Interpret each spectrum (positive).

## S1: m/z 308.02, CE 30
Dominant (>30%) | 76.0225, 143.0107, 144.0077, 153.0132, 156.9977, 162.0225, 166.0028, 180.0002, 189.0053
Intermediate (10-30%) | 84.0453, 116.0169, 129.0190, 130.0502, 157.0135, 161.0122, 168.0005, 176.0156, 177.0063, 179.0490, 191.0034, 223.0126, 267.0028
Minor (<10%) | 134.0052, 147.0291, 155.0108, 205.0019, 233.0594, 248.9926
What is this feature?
Reads as multiply charged ion. This ion alone may not settle the call. Retention time: 2.1 min.

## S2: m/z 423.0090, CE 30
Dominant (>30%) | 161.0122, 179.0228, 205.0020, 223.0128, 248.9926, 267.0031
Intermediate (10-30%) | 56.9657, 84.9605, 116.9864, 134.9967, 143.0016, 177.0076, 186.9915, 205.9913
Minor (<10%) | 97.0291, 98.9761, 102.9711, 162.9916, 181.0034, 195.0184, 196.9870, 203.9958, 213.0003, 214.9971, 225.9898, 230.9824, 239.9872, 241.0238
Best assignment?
Reads as metal adduct ion. Retention time: 2.1 min.

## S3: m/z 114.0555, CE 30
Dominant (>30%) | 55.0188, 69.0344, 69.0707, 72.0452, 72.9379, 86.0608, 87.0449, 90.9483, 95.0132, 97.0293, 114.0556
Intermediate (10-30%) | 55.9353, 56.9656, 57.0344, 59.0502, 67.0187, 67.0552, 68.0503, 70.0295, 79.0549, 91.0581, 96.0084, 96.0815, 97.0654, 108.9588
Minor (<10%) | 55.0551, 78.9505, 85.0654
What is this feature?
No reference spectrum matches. No formula scored well. Fragments with one fitting formula: 97.0293 C5H5O2+, 87.0449 C4H7O2+, 86.0608 C4H8NO+, 72.0452 C3H6NO+, 70.0295 C3H4NO+, 69.0344 C4H5O+, 68.0503 C4H6N+, 67.0552 C5H7+, 67.0187 C4H3O+, 59.0502 C3H7O+, 57.0344 C3H5O+, 55.0551 C4H7+, 55.0188 C3H3O+. The spectrum may be mixed. Retention time: 2.1 min.

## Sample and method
Organism or sample type: Zea mays
MS platform: Thermo Q Exactive Orbitrap
Study design: Maize plants were grown under different temperature regimes (normal, hot day, hot day and hot night). Developing kernels were sampled at several days after pollination.
Treatment: control temperature (normal day / normal night)
Method: positive mode
Time: 16 days after pollination
Material: Maize kernel
Run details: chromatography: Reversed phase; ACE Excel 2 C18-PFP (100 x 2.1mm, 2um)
Project: 2014 Biotron Experiment Metabolites
Repository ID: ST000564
